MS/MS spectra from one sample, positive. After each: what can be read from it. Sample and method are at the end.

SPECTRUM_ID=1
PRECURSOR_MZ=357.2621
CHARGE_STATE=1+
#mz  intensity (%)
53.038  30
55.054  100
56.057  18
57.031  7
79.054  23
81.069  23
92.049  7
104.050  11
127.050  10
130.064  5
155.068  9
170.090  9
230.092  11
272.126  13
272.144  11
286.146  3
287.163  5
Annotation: Ion formula probably C20H37O5+. RT 2.4 min.
Peak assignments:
  155.068 C8H11O3+
  81.069 C6H9+
  79.054 C6H7+
  55.054 C4H7+
  53.038 C4H5+

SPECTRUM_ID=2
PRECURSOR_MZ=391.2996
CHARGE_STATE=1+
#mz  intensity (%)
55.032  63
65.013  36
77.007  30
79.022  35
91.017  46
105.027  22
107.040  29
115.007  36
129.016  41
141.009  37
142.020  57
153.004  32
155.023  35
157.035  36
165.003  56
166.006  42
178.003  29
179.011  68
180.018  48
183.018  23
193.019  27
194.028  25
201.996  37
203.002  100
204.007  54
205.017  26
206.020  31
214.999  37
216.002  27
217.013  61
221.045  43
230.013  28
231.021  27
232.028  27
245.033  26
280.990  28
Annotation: No formula scored well. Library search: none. RT 2.4 min.

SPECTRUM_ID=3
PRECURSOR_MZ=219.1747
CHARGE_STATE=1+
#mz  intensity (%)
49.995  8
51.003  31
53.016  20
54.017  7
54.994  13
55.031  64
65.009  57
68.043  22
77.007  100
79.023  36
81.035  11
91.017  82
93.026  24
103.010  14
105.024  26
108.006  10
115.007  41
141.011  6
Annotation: Ion formula probably C15H23O+. This scan alone may not settle the call. Much of the strong signal is not assigned to this ion. RT 2.4 min.

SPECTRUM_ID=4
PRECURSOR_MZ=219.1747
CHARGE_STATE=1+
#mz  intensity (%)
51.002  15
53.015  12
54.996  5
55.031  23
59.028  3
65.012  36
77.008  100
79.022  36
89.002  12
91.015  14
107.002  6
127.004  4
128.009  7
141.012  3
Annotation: Ion formula probably C15H23O+. This scan alone may not settle the call. Much of the strong signal is not assigned to this ion. RT 2.4 min.

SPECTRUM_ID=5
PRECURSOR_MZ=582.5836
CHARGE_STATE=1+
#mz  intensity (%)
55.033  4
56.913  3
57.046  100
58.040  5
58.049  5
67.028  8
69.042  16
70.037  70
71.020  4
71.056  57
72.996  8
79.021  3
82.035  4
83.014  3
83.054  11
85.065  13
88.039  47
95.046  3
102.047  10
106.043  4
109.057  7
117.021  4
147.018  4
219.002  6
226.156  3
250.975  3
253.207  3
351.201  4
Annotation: Fragments with one fitting formula: 88.039 C3H6NO2+, 67.028 C3H3N2+. No formula scored well. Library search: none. RT 2.4 min.

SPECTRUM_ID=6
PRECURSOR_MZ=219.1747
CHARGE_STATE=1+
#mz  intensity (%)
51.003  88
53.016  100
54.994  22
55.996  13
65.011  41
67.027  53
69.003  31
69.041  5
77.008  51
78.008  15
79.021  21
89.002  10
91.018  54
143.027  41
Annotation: Ion formula probably C15H23O+. This scan alone may not settle the call. Much of the strong signal is not assigned to this ion. RT 2.4 min.

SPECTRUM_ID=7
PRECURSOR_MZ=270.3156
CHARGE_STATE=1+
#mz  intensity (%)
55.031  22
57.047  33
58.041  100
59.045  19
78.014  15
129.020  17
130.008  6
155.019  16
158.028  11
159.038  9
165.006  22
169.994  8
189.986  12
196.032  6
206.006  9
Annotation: The ion is C18H40N+. This scan alone may not settle the call. Much of the strong signal is not assigned to this ion. RT 2.4 min.

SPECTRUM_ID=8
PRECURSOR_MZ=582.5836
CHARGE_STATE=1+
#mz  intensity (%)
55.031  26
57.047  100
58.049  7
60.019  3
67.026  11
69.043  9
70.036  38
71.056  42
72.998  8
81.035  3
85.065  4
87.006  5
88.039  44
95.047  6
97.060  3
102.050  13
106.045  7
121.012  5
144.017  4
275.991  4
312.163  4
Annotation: Fragments with one fitting formula: 88.039 C3H6NO2+, 87.006 C3H3O3+. No formula scored well. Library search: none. RT 2.4 min.

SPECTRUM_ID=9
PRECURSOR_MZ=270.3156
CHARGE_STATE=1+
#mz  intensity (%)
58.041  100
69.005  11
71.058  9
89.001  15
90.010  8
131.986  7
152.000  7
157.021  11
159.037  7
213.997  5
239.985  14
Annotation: The ion is C18H40N+. This scan alone may not settle the call. Much of the strong signal is not assigned to this ion. RT 2.4 min.

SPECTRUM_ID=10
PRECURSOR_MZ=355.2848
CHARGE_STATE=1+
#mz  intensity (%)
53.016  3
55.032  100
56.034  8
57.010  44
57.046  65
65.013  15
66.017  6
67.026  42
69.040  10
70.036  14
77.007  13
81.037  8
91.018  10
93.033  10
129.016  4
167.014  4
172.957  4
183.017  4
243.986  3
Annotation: The ion is C21H39O4+. This scan alone may not settle the call. Much of the strong signal is not assigned to this ion. RT 2.4 min.

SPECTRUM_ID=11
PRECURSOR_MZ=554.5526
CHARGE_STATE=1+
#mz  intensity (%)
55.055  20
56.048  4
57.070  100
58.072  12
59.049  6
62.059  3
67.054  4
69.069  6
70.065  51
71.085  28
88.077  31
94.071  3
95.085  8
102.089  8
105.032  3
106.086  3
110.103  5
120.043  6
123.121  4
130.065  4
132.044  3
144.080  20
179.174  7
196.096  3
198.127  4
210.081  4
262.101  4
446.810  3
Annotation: Ion formula probably C35H72NO3+. RT 2.4 min.
Peak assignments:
  95.085 C7H11+
  71.085 C5H11+
  69.069 C5H9+
  67.054 C5H7+
  59.049 C3H7O+
  57.070 C4H9+
  55.055 C4H7+

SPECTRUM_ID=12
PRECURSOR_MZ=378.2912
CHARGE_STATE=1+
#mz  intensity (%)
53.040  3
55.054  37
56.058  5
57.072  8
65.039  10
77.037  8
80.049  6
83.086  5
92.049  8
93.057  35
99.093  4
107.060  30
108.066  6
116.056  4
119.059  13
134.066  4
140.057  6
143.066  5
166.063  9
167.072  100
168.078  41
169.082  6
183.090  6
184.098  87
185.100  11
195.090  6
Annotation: Fragments with one fitting formula: 65.039 C5H5+, 55.054 C4H7+. No formula scored well. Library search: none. RT 2.5 min.

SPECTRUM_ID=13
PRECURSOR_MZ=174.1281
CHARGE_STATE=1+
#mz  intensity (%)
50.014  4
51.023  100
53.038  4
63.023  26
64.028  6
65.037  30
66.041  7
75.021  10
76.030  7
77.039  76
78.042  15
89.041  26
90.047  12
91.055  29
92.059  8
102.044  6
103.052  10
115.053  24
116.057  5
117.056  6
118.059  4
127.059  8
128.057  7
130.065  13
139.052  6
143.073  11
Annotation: [M+H]+ of C12H15N; best candidate, uncertain: 2,2,4-Trimethyl-1,2-dihydroquinoline, CC1=CC(C)(C)Nc2ccccc21. RT 2.5 min.
Peak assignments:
  130.065 C9H8N+ (loss of C3H8)
  115.053 C9H7+ (loss of C3H9N)
  91.055 C7H7+ (loss of C5H9N)
  77.039 C6H5+ (loss of C6H11N)
  65.037 C5H5+ (loss of C7H11N)
  63.023 C5H3+ (loss of C7H13N)
  51.023 C4H3+ (loss of C8H13N)
Structure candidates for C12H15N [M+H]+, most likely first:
  2,2,4-Trimethyl-1,2-dihydroquinoline, CC1=CC(C)(C)Nc2ccccc21 0.56
  other 0.44

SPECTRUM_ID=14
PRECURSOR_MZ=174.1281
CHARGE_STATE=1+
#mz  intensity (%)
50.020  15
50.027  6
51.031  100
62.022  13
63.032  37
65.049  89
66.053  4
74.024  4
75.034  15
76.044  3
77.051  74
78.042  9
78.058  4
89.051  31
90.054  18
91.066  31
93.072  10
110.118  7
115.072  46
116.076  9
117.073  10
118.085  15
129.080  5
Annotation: The ion is C12H16N+. This scan alone may not settle the call. Much of the strong signal is not assigned to this ion. RT 2.5 min.

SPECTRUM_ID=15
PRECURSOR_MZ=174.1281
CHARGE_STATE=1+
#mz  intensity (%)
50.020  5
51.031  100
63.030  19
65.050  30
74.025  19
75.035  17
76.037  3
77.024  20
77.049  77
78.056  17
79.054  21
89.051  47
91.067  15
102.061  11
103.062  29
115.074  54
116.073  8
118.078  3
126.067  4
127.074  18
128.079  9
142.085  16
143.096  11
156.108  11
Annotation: The ion is C12H16N+. This scan alone may not settle the call. Much of the strong signal is not assigned to this ion. RT 2.5 min.

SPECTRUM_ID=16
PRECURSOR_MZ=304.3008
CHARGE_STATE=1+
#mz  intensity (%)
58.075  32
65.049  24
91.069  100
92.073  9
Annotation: The ion is C21H38N+. Much of the strong signal is not assigned to this ion. RT 2.5 min.

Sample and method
Species: Antarctic bacteria
Instrument: Agilent QTOF
Sample metadata: medium: M1
Data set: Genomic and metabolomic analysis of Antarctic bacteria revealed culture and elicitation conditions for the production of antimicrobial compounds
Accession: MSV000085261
